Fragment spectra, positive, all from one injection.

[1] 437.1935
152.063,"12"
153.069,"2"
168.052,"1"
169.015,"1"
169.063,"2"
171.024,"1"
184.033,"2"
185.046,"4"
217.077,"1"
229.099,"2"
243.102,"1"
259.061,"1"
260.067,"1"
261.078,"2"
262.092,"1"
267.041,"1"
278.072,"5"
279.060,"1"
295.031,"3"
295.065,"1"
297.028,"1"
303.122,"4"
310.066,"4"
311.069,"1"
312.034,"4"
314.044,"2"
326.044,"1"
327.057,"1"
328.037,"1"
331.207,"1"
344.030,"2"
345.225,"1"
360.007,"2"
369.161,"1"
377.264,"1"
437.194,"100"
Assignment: Tentative composition C24H30NaO6+. This ion alone may not settle the call. Retention time: 5.4 min.

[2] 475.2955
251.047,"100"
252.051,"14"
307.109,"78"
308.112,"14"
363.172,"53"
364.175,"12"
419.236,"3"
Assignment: Ion C28H44O4P+, likely [M+H]+ of C28H43O4P; structure open. Likely class: Organic phosphoric acids and derivatives. Retention time: 7.0 min.
Assigned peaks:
m/z 251.047 C12H12O4P+
m/z 307.109 C16H20O4P+
m/z 363.172 C20H28O4P+
Structure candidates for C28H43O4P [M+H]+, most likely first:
30% bis(2,4-ditert-butylphenyl) hydrogen phosphate, CC(C)(C)c1ccc(OP(=O)(O)Oc2ccc(C(C)(C)C)cc2C(C)(C)C)c(C(C)(C)C)c1
7% bis(2,6-ditert-butylphenyl) hydrogen phosphate, CC(C)(C)c1cccc(C(C)(C)C)c1OP(=O)(O)Oc1c(C(C)(C)C)cccc1C(C)(C)C
4% CC(C)(C)CC(C)(C)c1ccc(OP(=O)(O)Oc2ccc(C(C)(C)CC(C)(C)C)cc2)cc1
3% bis(3,5-ditert-butylphenyl) hydrogen phosphate, CC(C)(C)c1cc(OP(=O)(O)Oc2cc(C(C)(C)C)cc(C(C)(C)C)c2)cc(C(C)(C)C)c1
56% something else

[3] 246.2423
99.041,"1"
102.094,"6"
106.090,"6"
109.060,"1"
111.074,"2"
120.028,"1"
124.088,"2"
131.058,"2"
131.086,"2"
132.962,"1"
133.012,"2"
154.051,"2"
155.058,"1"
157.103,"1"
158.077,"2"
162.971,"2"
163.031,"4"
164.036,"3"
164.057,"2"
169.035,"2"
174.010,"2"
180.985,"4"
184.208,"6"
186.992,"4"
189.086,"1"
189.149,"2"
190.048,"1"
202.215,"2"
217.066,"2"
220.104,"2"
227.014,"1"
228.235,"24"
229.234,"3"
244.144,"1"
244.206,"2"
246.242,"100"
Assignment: Formula: undetermined. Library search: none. Retention time: 4.0 min.

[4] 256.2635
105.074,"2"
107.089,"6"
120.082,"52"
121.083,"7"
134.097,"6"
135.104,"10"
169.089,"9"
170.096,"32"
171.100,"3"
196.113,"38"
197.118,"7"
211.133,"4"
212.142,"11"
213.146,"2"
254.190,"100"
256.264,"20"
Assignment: Tentative composition C16H34NO+. This scan alone may not settle the call. Some main peaks are unassigned, so the spectrum may be mixed. Retention time: 7.2 min.

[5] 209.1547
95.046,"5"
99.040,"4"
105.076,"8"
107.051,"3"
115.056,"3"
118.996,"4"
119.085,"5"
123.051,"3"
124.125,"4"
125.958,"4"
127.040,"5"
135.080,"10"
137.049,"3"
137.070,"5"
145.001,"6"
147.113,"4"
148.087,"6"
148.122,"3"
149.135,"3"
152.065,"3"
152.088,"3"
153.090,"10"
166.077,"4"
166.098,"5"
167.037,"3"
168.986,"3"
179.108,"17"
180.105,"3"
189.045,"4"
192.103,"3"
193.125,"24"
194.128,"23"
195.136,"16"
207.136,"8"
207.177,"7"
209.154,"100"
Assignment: Tentative composition C13H21O2+. This scan alone may not settle the call. Retention time: 5.3 min.

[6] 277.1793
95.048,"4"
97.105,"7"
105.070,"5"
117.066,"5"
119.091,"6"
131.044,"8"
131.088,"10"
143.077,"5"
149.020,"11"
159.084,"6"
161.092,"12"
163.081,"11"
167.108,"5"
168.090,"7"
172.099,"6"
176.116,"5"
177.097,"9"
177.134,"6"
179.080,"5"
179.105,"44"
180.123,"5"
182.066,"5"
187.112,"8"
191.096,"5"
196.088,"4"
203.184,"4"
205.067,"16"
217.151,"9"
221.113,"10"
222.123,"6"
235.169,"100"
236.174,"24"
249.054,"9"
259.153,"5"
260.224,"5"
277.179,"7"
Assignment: Ion C17H25O3+, likely [M+H]+ of C17H24O3; structure open. Retention time: 6.2 min.

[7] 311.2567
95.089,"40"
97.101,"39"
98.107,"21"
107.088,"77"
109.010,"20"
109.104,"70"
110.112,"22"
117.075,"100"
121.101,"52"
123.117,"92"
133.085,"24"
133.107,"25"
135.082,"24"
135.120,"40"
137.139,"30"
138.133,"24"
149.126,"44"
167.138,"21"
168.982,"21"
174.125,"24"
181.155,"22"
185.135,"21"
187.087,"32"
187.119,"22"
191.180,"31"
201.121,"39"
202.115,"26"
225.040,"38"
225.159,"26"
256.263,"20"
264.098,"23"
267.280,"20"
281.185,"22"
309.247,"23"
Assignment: Small ions: 123.117 C9H15+, 121.101 C9H13+, 97.101 C7H13+. Formula: undetermined. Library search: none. Retention time: 7.2 min.

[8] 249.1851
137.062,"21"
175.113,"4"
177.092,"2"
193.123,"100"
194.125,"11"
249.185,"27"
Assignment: Likely 3',5'-Bis(tert-butyl)-4'-hydroxyacetophenone, CC(=O)c1cc(C(C)(C)C)c(O)c(C(C)(C)C)c1 (C16H24O2, [M+H]+). Retention time: 6.1 min.
Assigned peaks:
m/z 193.123 C12H17O2+
m/z 249.185 C16H25O2+ precursor
Structure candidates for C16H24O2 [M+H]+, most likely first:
86% 3',5'-Bis(tert-butyl)-4'-hydroxyacetophenone, CC(=O)c1cc(C(C)(C)C)c(O)c(C(C)(C)C)c1
4% 1-(3,5-dibutyl-4-hydroxyphenyl)ethanone, CCCCc1cc(C(C)=O)cc(CCCC)c1O
10% something else

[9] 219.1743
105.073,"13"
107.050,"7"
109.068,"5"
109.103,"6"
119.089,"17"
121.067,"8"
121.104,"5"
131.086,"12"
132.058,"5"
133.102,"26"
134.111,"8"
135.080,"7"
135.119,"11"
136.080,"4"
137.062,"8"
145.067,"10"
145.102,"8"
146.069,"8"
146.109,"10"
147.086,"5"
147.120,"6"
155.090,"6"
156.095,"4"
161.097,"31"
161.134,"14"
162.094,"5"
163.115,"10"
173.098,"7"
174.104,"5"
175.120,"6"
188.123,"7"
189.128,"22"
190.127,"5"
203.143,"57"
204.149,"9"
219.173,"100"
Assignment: Tentative formulas, best first: C15H23O+, score 0.74. Assuming C15H23O+: fragments: 203.143 C14H19O+, 189.128 C13H17O+, 161.097 C11H13O+, 145.102 C11H13+, 133.102 C10H13+, 131.086 C10H11+, 109.103 C8H13+, 107.050 C7H7O+. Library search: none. Retention time: 6.2 min.

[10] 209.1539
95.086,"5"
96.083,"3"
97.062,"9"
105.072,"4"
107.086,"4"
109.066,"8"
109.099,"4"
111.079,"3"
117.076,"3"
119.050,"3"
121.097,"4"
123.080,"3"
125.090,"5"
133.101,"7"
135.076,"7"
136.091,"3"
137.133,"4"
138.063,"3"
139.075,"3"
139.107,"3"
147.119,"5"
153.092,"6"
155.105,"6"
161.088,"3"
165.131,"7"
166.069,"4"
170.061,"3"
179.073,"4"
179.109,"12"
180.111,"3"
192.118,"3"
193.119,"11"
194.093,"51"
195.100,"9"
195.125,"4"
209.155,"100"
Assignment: Tentative composition C13H21O2+. Retention time: 5.9 min.

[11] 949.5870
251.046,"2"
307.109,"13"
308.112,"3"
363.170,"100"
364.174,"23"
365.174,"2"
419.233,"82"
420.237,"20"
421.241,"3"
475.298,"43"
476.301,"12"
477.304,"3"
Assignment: Tentative composition C56H87O8P2+. Retention time: 7.0 min.
Assigned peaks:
m/z 363.170 C13H33O7P2+
Structure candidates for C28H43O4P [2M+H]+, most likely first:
30% bis(2,4-ditert-butylphenyl) hydrogen phosphate, CC(C)(C)c1ccc(OP(=O)(O)Oc2ccc(C(C)(C)C)cc2C(C)(C)C)c(C(C)(C)C)c1
70% something else

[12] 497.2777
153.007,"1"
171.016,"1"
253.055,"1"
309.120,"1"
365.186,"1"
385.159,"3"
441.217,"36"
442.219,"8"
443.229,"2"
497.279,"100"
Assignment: [M+H]+ of C24H40N4O5S; best candidate, uncertain: Cc1c(C)c(S(=O)(=O)NC(N)=NCCCC(N)C(=O)OC(C)(C)C)c(C)c2c1OC(C)(C)CC2. This scan alone may not settle the call. Retention time: 7.0 min.
Assigned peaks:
m/z 441.217 C20H33N4O5S+
m/z 497.279 C24H41N4O5S+ precursor
Structure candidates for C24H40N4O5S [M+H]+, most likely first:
54% Cc1c(C)c(S(=O)(=O)NC(N)=NCCCC(N)C(=O)OC(C)(C)C)c(C)c2c1OC(C)(C)CC2
46% something else

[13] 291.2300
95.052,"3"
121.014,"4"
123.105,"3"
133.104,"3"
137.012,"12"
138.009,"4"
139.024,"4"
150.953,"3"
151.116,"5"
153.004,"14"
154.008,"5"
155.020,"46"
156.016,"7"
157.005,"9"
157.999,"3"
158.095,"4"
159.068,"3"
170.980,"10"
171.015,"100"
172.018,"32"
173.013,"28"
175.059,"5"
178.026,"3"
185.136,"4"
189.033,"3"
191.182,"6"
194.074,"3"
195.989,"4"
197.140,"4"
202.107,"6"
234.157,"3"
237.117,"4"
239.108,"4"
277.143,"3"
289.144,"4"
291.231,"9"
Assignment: Tentative composition C19H31O2+. This scan alone may not settle the call. Some main peaks are unassigned, so the spectrum may be mixed. Retention time: 6.9 min.

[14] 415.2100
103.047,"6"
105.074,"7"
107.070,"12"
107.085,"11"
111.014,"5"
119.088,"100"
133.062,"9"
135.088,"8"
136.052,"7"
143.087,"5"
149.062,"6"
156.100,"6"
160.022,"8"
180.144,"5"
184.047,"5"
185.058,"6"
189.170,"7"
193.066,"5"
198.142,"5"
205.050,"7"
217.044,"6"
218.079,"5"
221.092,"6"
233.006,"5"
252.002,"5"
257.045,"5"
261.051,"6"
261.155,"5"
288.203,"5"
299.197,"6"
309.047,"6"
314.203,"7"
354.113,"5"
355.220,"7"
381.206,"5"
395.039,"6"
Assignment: Tentative composition C24H31O6+. Some main peaks are unassigned, so the spectrum may be mixed. Retention time: 5.4 min.

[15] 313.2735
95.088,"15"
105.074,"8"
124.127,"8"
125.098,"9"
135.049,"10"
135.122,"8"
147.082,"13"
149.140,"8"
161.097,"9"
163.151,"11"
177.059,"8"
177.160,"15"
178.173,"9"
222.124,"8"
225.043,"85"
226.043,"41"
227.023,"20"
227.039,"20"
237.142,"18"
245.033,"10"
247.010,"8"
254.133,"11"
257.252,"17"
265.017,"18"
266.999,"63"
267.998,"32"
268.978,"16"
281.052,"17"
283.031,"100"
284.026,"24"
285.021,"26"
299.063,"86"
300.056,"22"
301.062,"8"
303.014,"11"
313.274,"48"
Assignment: Small ions: 149.140 C5H17N4O+. Formula: undetermined. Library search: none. Retention time: 7.3 min.

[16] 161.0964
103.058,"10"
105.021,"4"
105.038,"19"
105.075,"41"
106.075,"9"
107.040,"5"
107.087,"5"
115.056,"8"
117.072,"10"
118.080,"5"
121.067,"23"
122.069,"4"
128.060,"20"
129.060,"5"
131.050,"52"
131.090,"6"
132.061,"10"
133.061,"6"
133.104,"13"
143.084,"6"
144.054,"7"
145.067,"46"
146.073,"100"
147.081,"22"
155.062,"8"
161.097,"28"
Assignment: Ion formula C11H13O+; adduct and structure open. Possibly formed in the source. Retention time: 6.2 min.

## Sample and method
Instrument: maXis
Study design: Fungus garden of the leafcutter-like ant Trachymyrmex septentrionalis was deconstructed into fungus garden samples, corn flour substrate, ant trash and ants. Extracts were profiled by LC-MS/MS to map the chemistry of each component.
Run type: blank
Method: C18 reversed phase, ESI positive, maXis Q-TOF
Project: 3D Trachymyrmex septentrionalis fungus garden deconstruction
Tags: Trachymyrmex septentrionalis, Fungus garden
